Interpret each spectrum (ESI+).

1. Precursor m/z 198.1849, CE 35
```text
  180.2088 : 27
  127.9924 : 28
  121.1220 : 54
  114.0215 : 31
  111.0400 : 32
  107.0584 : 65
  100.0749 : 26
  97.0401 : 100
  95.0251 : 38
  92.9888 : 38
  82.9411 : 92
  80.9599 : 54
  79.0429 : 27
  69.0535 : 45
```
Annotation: Tentative composition C12H24NO+. Some main peaks are unassigned, so the spectrum may be mixed. It comes off at 2631 s.

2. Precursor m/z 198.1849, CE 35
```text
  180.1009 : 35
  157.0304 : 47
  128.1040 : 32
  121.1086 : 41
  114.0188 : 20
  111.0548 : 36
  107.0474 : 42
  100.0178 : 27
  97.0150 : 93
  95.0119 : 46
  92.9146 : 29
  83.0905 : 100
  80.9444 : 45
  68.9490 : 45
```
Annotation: No formula scored well. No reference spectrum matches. It comes off at 2608 s.

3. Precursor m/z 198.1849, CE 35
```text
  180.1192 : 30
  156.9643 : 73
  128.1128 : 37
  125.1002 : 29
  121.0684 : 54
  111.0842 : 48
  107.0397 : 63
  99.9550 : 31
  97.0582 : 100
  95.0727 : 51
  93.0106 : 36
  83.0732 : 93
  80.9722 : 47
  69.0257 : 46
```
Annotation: Tentative composition C12H24NO+. Some main peaks are unassigned, so the spectrum may be mixed. It comes off at 2580 s.

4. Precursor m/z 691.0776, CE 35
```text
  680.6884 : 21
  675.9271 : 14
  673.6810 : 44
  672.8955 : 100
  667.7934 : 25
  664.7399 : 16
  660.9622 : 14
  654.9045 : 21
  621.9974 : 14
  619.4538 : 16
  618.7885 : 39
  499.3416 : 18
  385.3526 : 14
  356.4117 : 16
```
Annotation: Likely inorganic or metal-containing ion. Confidence 0.65. The spectrum may be mixed. It comes off at 2602 s.

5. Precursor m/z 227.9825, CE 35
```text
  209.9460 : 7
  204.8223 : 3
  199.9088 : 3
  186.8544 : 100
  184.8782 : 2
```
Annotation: Likely inorganic or metal-containing ion. Confidence 0.65. It comes off at 2632 s.

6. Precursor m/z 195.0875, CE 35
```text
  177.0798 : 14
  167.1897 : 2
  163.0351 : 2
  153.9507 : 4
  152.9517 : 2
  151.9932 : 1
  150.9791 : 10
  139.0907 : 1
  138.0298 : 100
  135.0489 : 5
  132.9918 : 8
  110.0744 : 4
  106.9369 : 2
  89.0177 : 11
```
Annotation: Fragments with one fitting formula: 138.0298 C5H4N3O2+. Ranked ion formulas (unconfirmed): C8H11N4O2+, score 0.22. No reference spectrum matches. The spectrum may be mixed. It comes off at 2544 s.

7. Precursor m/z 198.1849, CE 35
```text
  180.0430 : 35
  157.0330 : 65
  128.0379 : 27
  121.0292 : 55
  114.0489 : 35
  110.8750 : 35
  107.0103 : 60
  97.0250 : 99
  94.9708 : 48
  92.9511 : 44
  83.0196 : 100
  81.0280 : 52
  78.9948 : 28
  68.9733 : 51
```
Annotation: Tentative composition C12H24NO+. Some main peaks are unassigned, so the spectrum may be mixed. The spectrum may be mixed. It comes off at 2610 s.

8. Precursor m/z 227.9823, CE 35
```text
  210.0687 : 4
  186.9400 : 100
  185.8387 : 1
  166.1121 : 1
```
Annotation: Likely inorganic or metal-containing ion. Confidence 0.65. It comes off at 2610 s.

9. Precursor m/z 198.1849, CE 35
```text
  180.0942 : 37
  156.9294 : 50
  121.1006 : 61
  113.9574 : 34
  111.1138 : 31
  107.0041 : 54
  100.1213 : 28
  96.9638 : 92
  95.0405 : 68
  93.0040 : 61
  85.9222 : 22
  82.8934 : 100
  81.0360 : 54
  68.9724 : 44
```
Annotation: Tentative composition C12H24NO+. Some main peaks are unassigned, so the spectrum may be mixed. It comes off at 2559 s.

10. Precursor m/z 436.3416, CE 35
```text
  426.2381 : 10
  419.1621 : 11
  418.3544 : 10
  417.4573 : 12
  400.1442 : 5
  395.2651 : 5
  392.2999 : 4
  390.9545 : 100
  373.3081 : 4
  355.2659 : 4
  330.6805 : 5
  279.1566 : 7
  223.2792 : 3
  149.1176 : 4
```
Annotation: Tentative composition C26H46NO4+. Some main peaks are unassigned, so the spectrum may be mixed. It comes off at 2632 s.

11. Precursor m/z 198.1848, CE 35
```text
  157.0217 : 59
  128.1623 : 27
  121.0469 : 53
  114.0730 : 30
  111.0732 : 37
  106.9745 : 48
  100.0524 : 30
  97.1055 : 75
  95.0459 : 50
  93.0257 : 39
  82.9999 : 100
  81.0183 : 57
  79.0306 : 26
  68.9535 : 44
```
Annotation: Tentative composition C12H24NO+. Some main peaks are unassigned, so the spectrum may be mixed. The spectrum may be mixed. It comes off at 2555 s.

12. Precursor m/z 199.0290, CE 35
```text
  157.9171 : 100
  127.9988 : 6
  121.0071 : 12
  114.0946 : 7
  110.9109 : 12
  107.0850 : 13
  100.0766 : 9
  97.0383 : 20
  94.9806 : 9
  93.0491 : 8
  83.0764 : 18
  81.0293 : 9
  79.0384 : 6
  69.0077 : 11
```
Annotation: Fragments with one fitting formula: 69.0077 C2HN2O+. No formula scored well. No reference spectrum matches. The spectrum may be mixed. It comes off at 2619 s.

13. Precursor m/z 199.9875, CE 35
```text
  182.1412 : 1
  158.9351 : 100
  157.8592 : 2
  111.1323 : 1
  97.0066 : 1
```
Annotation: Likely inorganic or metal-containing ion. Confidence 0.65. The spectrum may be mixed. It comes off at 2573 s.

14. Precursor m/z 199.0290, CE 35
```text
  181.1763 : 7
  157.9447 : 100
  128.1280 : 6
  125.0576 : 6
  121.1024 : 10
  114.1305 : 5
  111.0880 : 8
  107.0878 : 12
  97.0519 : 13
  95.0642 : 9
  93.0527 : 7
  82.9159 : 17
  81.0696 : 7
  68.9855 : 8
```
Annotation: No formula scored well. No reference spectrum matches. The spectrum may be mixed. It comes off at 2542 s.

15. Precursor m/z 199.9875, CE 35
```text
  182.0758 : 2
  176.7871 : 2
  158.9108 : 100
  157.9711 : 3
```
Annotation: Likely inorganic or metal-containing ion. Confidence 0.65. It comes off at 2627 s.

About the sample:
Mass spectrometer: LTQ-FT (Thermo Fisher Scientific)
This injection: blank or medium control
Project: LC-MS analysis of parsley
